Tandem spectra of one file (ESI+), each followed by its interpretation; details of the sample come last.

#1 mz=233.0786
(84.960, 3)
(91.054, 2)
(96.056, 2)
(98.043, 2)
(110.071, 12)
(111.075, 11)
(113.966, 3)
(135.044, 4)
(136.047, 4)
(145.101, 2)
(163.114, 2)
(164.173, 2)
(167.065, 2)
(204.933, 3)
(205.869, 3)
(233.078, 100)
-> Best ion formula, uncertain: C11H14NaO4+. A better scan would help confirm this. Retention time: 209 s.

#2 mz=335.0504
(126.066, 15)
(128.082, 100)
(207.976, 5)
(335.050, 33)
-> C14H16BrN4O+; most likely C14H15BrN4O as [M+H]+. No structure assigned. Class: Carboxylic acids and derivatives. Confidence 0.81. Retention time: 211 s.
Candidates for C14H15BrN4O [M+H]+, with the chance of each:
  CN1C(=N)N(C)C(Cc2c[nH]c3cc(Br)ccc23)C1=O (16%)
  CN=C1NC(Cc2c[nH]c3cc(Br)ccc23)C(=O)N1C (14%)
  not listed (70%)
Peak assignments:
  126.066 = C5H8N3O+
  128.082 = C5H10N3O+
  207.976 = C9H7BrN+
  335.050 = C14H16BrN4O+ (precursor)

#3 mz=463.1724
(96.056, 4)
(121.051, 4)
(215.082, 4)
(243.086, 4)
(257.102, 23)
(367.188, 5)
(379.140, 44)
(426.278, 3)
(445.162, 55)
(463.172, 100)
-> Losses from the precursor: H2O to 445.162. By mass alone: 121.051 C5H5N4+, 96.056 C4H6N3+. No confident formula. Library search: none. Retention time: 212 s.

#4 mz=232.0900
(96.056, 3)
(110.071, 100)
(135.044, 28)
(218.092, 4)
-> Formula candidates: C12H14N3S+ (59% of fragment height). Top candidate: [M+H]+ of C12H13N3S. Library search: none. Retention time: 212 s.

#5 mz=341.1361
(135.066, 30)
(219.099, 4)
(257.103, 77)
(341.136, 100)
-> C16H17N6O3+; most likely C16H16N6O3 as [M+H]+. No structure assigned. Confidence 0.74. Retention time: 214 s.
Candidates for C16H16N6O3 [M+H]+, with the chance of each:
  clathridimine, CN1C(=N)NC(=Nc2nc(Cc3ccc4c(c3)OCO4)cn2C)C1=O (14%)
  Cc1noc(CNc2ncc(Cc3ccc4c(c3)OCO4)c(N)n2)n1 (in silico) (5%)
  not listed (81%)
Peak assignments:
  135.066 = C6H7N4+
  219.099 = C9H11N6O+
  257.103 = C13H13N4O2+ (loss of C3H4N2O)
  341.136 = C16H17N6O3+ (precursor)

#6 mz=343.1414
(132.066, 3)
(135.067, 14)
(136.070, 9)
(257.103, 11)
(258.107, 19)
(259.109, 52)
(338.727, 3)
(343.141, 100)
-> By mass alone: 135.067 C6H7N4+, 132.066 C5H10NO3+. No confident formula. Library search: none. Retention time: 215 s.

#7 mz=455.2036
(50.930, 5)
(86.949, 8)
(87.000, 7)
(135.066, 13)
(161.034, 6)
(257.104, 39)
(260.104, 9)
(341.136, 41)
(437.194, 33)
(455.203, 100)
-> Losses from the precursor: H2O to 437.194. Formula candidates: C22H27N6O5+ (78% of fragment height). Top candidate: [M+H]+ of C22H26N6O5. Under C22H27N6O5+: peaks explained: 437.194 C22H25N6O4+, 341.136 C16H17N6O3+, 260.104 C13H14N3O3+, 161.034 C8H5N2O2+, 135.066 C6H7N4+. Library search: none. Retention time: 217 s.

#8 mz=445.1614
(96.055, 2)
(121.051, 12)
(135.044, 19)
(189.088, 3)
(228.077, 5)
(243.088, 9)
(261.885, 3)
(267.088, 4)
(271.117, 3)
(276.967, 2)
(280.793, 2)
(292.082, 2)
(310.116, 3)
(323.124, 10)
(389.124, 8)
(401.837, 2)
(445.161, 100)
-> By mass alone: 121.051 C5H5N4+, 96.055 C4H6N3+. No confident formula. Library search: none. Retention time: 217 s.

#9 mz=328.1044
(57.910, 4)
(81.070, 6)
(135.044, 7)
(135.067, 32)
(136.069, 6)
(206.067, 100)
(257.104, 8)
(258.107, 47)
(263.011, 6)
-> By mass alone: 135.067 C6H7N4+, 81.070 C6H9+. No confident formula. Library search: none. Retention time: 219 s.

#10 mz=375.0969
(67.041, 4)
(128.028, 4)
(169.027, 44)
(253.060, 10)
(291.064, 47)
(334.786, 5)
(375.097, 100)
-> Formula candidates: C13H19N4O7S+ (73% of fragment height). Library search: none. Retention time: 220 s.

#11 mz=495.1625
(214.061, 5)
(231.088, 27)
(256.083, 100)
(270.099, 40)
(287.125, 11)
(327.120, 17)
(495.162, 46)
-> No confident formula. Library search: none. Retention time: 225 s.

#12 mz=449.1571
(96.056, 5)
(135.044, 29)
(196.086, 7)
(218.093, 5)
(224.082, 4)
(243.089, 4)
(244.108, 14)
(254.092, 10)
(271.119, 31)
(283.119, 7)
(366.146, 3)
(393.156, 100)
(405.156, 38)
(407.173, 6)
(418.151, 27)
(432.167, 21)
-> C22H21N6O5+; most likely C22H20N6O5 as [M+H]+. No structure assigned. A better scan would help confirm this. Confidence 0.83. Retention time: 226 s.
Peak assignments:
  96.056 = C4H6N3+
  135.044 = C8H7O2+
  196.086 = C12H10N3+
  218.093 = C11H12N3O2+
  224.082 = C13H10N3O+
  244.108 = C13H14N3O2+
  254.092 = C14H12N3O2+
  271.119 = C14H15N4O2+
  283.119 = C15H15N4O2+
  393.156 = C21H21N4O4+ (loss of CN2O)

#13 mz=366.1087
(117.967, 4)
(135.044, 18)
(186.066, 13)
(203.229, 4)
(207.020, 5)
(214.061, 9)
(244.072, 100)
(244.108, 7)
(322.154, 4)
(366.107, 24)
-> Formula candidates: C19H16N3O5+ (77% of fragment height). Top candidate: [M+H]+ of C19H15N3O5. Under C19H16N3O5+: assigned ions: 244.072 C12H10N3O3+, 214.061 C11H8N3O2+, 186.066 C10H8N3O+, 135.044 C8H7O2+. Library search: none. Retention time: 227 s.

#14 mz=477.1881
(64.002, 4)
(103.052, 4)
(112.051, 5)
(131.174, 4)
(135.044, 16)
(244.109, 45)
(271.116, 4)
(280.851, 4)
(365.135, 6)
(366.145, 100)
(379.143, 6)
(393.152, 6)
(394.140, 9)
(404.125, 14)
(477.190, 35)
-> No confident formula. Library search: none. Retention time: 227 s.

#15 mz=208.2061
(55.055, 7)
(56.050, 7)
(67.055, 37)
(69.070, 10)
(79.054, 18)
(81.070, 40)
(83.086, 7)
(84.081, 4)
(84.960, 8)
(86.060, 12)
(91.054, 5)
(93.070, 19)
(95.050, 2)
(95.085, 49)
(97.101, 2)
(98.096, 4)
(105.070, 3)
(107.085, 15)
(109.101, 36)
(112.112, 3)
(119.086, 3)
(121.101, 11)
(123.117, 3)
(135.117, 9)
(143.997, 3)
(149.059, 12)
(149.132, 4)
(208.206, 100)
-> C14H26N+; most likely C14H25N as [M+H]+. No structure assigned. Confidence 0.72. Retention time: 228 s.
Peak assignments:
  55.055 = C4H7+
  56.050 = C3H6N+
  67.055 = C5H7+
  69.070 = C5H9+
  79.054 = C6H7+
  81.070 = C6H9+
  83.086 = C6H11+
  84.081 = C5H10N+
  91.054 = C7H7+
  93.070 = C7H9+
  95.085 = C7H11+
  97.101 = C7H13+
  98.096 = C6H12N+
  105.070 = C8H9+
  107.085 = C8H11+
  109.101 = C8H13+ (loss of C6H13N)
  112.112 = C7H14N+ (loss of C7H12)
  123.117 = C9H15+ (loss of C5H11N)
  135.117 = C10H15+ (loss of C4H11N)
  149.132 = C11H17+ (loss of C3H9N)
  208.206 = C14H26N+ (precursor)

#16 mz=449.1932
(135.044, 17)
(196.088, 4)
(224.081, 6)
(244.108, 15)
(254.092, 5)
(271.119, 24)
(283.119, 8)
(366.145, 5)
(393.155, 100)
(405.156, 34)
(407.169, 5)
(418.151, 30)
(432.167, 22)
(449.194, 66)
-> C23H25N6O4+; most likely C23H24N6O4 as [M+H]+. No structure assigned. Confidence 0.83. Retention time: 230 s.
Peak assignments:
  135.044 = C8H7O2+
  196.088 = C12H10N3+
  224.081 = C13H10N3O+
  244.108 = C13H14N3O2+
  254.092 = C14H12N3O2+
  271.119 = C14H15N4O2+
  283.119 = C15H15N4O2+
  366.145 = C20H20N3O4+ (loss of C3H5N3)
  393.155 = C21H21N4O4+ (loss of C2H4N2)
  405.156 = C22H21N4O4+ (loss of CH4N2)
  418.151 = C22H20N5O4+ (loss of CH5N)
  432.167 = C23H22N5O4+ (loss of NH3)
  449.194 = C23H25N6O4+ (precursor)

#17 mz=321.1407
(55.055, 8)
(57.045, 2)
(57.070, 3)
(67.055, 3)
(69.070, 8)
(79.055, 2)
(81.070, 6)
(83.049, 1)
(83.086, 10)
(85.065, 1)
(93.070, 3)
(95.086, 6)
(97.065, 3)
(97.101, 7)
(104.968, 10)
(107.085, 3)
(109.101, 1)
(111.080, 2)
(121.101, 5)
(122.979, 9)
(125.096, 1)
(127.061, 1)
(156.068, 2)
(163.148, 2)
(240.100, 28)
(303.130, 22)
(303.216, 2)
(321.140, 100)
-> Losses from the precursor: H2O to 303.130. By mass alone: 111.080 C7H11O+, 107.085 C8H11+, 97.101 C7H13+, 97.065 C6H9O+, 95.086 C7H11+, 93.070 C7H9+, 83.086 C6H11+, 81.070 C6H9+, 79.055 C6H7+, 69.070 C5H9+, 67.055 C5H7+, 57.070 C4H9+, 57.045 C2H5N2+, 55.055 C4H7+. No confident formula. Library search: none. Retention time: 234 s.

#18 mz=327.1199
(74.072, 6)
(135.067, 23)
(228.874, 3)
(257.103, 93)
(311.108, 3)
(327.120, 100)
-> Best ion formula, uncertain: C17H20NaO5+. Another ion of the same compound would help confirm this. Retention time: 235 s.

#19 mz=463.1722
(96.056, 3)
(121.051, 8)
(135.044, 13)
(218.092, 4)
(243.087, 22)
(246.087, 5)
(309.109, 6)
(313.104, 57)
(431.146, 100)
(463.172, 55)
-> Losses from the precursor: CH4O to 431.146. By mass alone: 121.051 C5H5N4+. Formula candidates: C23H23N6O5+ (95% of fragment height). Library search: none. Retention time: 235 s.

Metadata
Source given for the study: environmental samples
Acquired on: Q Exactive
Study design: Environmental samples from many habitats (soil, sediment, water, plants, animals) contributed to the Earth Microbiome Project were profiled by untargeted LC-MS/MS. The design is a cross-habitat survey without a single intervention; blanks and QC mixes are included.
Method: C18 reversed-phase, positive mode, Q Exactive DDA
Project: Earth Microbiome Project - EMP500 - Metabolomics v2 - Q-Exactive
